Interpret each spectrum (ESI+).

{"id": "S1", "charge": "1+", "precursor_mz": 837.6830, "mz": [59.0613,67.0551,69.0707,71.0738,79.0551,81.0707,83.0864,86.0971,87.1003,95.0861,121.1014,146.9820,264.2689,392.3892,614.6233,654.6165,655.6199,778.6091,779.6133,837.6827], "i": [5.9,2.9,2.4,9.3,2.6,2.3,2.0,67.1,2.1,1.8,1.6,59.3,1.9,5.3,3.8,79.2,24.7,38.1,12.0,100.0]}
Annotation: Likely the lipid SM 42:1;O2 (C47H95N2O6P, [M+Na]+). tR 11.3 min.
Assigned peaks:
  59.0613 C2H7N2+
  86.0971 C5H12N+
  146.9820 C2H5NaO4P+
  778.6091 C44H86NNaO6P+
  837.6827 C47H95N2NaO6P+ precursor

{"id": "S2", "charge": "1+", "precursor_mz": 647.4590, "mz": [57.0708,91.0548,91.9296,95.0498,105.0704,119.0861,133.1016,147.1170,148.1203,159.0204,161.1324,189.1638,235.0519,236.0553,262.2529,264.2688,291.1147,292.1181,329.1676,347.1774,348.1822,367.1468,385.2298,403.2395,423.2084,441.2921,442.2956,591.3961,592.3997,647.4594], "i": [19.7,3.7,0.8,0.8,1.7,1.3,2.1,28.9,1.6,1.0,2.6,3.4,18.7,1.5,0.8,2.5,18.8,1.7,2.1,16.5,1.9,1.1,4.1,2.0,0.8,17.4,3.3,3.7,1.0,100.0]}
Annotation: Tentatively Irgafos 168, CC(C)(C)c1ccc(OP(Oc2ccc(C(C)(C)C)cc2C(C)(C)C)Oc2ccc(C(C)(C)C)cc2C(C)(C)C)c(C(C)(C)C)c1 (C42H63O3P, [M+H]+). Likely class: Benzene and substituted derivatives. tR 11.3 min.
Ranked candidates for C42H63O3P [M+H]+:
  Irgafos 168, CC(C)(C)c1ccc(OP(Oc2ccc(C(C)(C)C)cc2C(C)(C)C)Oc2ccc(C(C)(C)C)cc2C(C)(C)C)c(C(C)(C)C)c1 (51%)
  tris(3,5-ditert-butylphenyl) phosphite, CC(C)(C)c1cc(OP(Oc2cc(C(C)(C)C)cc(C(C)(C)C)c2)Oc2cc(C(C)(C)C)cc(C(C)(C)C)c2)cc(C(C)(C)C)c1 (7%)
  other (42%)
Assigned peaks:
  57.0708 C4H9+
  91.0548 C7H7+
  105.0704 C8H9+
  119.0861 C9H11+
  133.1016 C10H13+
  147.1170 C11H15+
  161.1324 C12H17+
  189.1638 C14H21+
  235.0519 C12H12O3P+
  291.1147 C16H20O3P+
  347.1774 C20H28O3P+
  403.2395 C24H36O3P+
  591.3961 C38H56O3P+
  647.4594 C42H64O3P+ precursor

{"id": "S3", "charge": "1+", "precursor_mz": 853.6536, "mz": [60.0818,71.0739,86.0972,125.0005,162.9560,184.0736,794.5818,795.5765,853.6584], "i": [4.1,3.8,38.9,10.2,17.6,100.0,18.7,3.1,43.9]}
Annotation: Neutral losses: C3H9N to 794.5818. Fragments with one fitting formula: 86.0972 C5H12N+. tR 11.3 min.

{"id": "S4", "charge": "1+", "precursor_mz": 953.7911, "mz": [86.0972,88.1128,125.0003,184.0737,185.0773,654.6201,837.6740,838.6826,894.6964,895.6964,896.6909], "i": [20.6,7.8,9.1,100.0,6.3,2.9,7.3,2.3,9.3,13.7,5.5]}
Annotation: Fragments with one fitting formula: 88.1128 C5H14N+, 86.0972 C5H12N+. tR 11.3 min.

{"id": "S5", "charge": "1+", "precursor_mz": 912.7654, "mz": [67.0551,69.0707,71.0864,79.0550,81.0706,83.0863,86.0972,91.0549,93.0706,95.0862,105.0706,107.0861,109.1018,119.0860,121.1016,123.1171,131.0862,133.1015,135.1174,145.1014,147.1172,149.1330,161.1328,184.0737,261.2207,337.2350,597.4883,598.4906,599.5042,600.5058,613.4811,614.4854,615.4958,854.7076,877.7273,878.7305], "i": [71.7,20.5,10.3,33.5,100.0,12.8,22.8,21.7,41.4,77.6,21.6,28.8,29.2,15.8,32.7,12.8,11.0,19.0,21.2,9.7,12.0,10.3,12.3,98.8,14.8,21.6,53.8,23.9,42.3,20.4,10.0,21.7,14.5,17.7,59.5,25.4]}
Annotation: Fragments with one fitting formula: 161.1328 C12H17+, 149.1330 C11H17+, 147.1172 C11H15+, 145.1014 C11H13+, 135.1174 C10H15+, 133.1015 C10H13+, 131.0862 C10H11+, 123.1171 C9H15+, 121.1016 C9H13+, 119.0860 C9H11+, 109.1018 C8H13+, 107.0861 C8H11+, 105.0706 C8H9+, 95.0862 C7H11+, 93.0706 C7H9+, 91.0549 C7H7+, 86.0972 C5H12N+, 83.0863 C6H11+, 81.0706 C6H9+, 79.0550 C6H7+, 71.0864 C5H11+, 69.0707 C5H9+, 67.0551 C5H7+. Possible markers: 91.0549 (benzyl or tropylium). tR 11.3 min.

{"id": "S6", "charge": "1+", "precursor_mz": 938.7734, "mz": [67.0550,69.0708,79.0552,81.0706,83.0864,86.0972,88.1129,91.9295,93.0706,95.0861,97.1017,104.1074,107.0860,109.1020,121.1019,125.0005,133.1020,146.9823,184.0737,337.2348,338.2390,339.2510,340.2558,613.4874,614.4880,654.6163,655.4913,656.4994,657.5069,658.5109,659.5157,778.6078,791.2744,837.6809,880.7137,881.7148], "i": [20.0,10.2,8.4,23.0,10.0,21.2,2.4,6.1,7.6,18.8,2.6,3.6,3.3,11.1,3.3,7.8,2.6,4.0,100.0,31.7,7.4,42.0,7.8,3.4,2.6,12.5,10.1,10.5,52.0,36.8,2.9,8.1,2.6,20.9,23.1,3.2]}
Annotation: Fragments with one fitting formula: 109.1020 C8H13+, 95.0861 C7H11+, 93.0706 C7H9+, 86.0972 C5H12N+, 83.0864 C6H11+, 81.0706 C6H9+, 79.0552 C6H7+, 69.0708 C5H9+, 67.0550 C5H7+. tR 11.3 min.

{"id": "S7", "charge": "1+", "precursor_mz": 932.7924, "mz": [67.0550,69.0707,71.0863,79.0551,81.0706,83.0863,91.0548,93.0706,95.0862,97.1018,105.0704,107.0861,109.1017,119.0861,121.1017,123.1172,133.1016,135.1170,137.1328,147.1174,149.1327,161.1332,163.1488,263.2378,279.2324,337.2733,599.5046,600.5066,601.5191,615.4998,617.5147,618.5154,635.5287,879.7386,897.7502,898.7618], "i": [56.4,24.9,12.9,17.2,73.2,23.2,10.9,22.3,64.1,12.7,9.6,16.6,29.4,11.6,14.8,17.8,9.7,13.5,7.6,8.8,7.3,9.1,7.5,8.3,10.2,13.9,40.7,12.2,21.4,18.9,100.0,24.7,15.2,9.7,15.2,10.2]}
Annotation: Ion formula probably C57H106NO8+. tR 11.3 min.
Assigned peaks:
  67.0550 C5H7+
  69.0707 C5H9+
  71.0863 C5H11+
  79.0551 C6H7+
  81.0706 C6H9+
  83.0863 C6H11+
  91.0548 C7H7+
  93.0706 C7H9+
  95.0862 C7H11+
  97.1018 C7H13+
  105.0704 C8H9+
  107.0861 C8H11+
  109.1017 C8H13+
  119.0861 C9H11+
  121.1017 C9H13+
  123.1172 C9H15+
  133.1016 C10H13+
  135.1170 C10H15+
  137.1328 C10H17+
  147.1174 C11H15+
  149.1327 C11H17+
  161.1332 C12H17+
  163.1488 C12H19+
  263.2378 C18H31O+
  279.2324 C18H31O2+
  337.2733 C21H37O3+
  599.5046 C39H67O4+
  601.5191 C39H69O4+
  615.4998 C39H67O5+
  617.5147 C39H69O5+
  635.5287 C39H71O6+
  898.7618 C57H102O7+•

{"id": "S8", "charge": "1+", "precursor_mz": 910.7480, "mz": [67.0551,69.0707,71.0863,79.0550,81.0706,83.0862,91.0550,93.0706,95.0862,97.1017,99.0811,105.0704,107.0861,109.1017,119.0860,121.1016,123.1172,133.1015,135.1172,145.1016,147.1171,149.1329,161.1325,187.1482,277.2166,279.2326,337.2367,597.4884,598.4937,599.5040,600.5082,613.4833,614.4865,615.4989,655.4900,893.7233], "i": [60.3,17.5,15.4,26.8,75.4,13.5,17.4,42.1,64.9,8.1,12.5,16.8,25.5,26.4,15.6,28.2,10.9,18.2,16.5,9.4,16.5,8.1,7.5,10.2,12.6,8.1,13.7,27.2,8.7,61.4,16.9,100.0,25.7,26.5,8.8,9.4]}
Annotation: Ion formula probably C57H100NO7+. tR 11.4 min.
Assigned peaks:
  67.0551 C5H7+
  69.0707 C5H9+
  71.0863 C5H11+
  79.0550 C6H7+
  81.0706 C6H9+
  83.0862 C6H11+
  91.0550 C7H7+
  93.0706 C7H9+
  95.0862 C7H11+
  97.1017 C7H13+
  99.0811 C6H11O+
  105.0704 C8H9+
  107.0861 C8H11+
  109.1017 C8H13+
  119.0860 C9H11+
  121.1016 C9H13+
  123.1172 C9H15+
  133.1015 C10H13+
  135.1172 C10H15+
  145.1016 C11H13+
  147.1171 C11H15+
  149.1329 C11H17+
  161.1325 C12H17+
  187.1482 C14H19+
  277.2166 C18H29O2+
  279.2326 C18H31O2+
  597.4884 C39H65O4+
  599.5040 C39H67O4+
  613.4833 C39H65O5+
  615.4989 C39H67O5+
  893.7233 C57H97O7+

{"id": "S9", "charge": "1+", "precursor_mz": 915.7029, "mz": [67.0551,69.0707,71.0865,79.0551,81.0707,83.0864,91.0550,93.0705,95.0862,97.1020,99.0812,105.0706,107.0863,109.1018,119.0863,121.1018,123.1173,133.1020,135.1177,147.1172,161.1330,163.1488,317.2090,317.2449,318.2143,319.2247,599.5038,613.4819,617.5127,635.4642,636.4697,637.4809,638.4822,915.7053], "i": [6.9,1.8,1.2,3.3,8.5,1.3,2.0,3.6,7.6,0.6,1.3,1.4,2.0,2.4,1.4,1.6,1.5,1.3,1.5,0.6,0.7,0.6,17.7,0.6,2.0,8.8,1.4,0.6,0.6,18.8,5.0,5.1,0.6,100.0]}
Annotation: C57H96NaO7+; most likely C57H96O7 as [M+Na]+. No structure assigned. tR 11.4 min.
Assigned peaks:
  67.0551 C5H7+
  69.0707 C5H9+
  71.0865 C5H11+
  79.0551 C6H7+
  81.0707 C6H9+
  83.0864 C6H11+
  91.0550 C7H7+
  93.0705 C7H9+
  95.0862 C7H11+
  99.0812 C6H11O+
  105.0706 C8H9+
  107.0863 C8H11+
  109.1018 C8H13+
  119.0863 C9H11+
  121.1018 C9H13+
  123.1173 C9H15+
  133.1020 C10H13+
  135.1177 C10H15+
  317.2090 C18H30NaO3+
  319.2247 C18H32NaO3+
  635.4642 C39H64NaO5+
  637.4809 C39H66NaO5+
  915.7053 C57H96NaO7+ precursor

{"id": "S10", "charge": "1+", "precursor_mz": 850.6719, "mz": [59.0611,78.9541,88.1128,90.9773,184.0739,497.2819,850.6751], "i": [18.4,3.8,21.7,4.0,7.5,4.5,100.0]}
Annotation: Ion formula probably C50H93NO7P+. A better scan would help confirm this. tR 11.4 min.

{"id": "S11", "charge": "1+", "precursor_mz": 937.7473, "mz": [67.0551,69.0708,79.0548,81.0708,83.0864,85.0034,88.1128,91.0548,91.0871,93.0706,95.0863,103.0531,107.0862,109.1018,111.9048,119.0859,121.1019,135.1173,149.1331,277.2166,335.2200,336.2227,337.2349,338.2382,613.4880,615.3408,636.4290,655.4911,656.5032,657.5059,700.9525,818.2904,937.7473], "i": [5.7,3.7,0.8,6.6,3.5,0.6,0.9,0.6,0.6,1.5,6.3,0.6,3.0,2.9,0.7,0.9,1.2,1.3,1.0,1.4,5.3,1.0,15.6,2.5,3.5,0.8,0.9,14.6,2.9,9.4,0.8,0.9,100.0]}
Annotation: Ion formula probably C57H102NaO8+. tR 11.5 min.
Assigned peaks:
  67.0551 C5H7+
  69.0708 C5H9+
  79.0548 C6H7+
  81.0708 C6H9+
  83.0864 C6H11+
  91.0548 C7H7+
  93.0706 C7H9+
  95.0863 C7H11+
  107.0862 C8H11+
  109.1018 C8H13+
  119.0859 C9H11+
  121.1019 C9H13+
  135.1173 C10H15+
  149.1331 C11H17+
  335.2200 C18H32NaO4+
  337.2349 C18H34NaO4+
  613.4880 C39H65O5+
  655.4911 C39H68NaO6+
  657.5059 C39H70NaO6+
  937.7473 C57H102NaO8+ precursor

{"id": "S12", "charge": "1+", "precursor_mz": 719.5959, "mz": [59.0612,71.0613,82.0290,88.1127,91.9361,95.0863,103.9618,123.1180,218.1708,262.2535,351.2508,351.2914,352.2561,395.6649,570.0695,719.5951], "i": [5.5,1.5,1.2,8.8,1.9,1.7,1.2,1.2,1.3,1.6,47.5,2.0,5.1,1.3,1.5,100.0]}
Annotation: Ion formula probably C46H80NaO4+. This ion alone may not settle the call. tR 11.5 min.
Assigned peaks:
  351.2508 C19H36NaO4+
  351.2914 C22H39O3+
  719.5951 C46H80NaO4+ precursor

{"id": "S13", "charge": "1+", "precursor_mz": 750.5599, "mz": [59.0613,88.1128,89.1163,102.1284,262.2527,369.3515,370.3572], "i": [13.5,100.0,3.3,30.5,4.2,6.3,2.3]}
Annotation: Fragments with one fitting formula: 102.1284 C6H16N+, 88.1128 C5H14N+, 59.0613 C2H7N2+. tR 11.5 min.

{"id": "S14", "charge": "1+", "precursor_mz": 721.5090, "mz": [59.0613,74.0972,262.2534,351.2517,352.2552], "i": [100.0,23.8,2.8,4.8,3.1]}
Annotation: Fragments with one fitting formula: 74.0972 C4H12N+, 59.0613 C2H7N2+. tR 11.5 min.

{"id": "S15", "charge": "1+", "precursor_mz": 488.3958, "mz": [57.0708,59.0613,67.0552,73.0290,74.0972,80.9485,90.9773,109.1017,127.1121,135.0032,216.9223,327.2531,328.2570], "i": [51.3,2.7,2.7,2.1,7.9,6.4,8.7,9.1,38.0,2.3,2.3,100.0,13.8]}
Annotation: Ion formula probably C27H54NO6+. tR 11.5 min.
Assigned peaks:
  57.0708 C4H9+
  109.1017 C8H13+
  127.1121 C8H15O+
  327.2531 C19H35O4+

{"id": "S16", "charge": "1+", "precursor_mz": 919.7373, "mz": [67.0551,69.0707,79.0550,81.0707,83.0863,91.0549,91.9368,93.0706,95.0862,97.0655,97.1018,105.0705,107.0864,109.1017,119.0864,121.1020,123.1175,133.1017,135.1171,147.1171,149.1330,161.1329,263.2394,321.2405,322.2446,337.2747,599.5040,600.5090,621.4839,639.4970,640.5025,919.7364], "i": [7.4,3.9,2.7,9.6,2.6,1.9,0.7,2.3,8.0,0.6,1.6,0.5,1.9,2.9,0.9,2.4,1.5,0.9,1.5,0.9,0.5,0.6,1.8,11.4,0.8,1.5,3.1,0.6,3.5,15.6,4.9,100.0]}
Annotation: Ion formula probably C57H100NaO7+. tR 11.5 min.
Assigned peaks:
  67.0551 C5H7+
  69.0707 C5H9+
  79.0550 C6H7+
  81.0707 C6H9+
  83.0863 C6H11+
  91.0549 C7H7+
  93.0706 C7H9+
  95.0862 C7H11+
  97.0655 C6H9O+
  97.1018 C7H13+
  107.0864 C8H11+
  109.1017 C8H13+
  119.0864 C9H11+
  121.1020 C9H13+
  123.1175 C9H15+
  133.1017 C10H13+
  135.1171 C10H15+
  147.1171 C11H15+
  263.2394 C18H31O+
  321.2405 C18H34NaO3+
  639.4970 C39H68NaO5+
  919.7364 C57H100NaO7+ precursor

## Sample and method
Organism: Homo sapiens
Material: plasma
Extract: chloroform/methanol (2:1)
Study: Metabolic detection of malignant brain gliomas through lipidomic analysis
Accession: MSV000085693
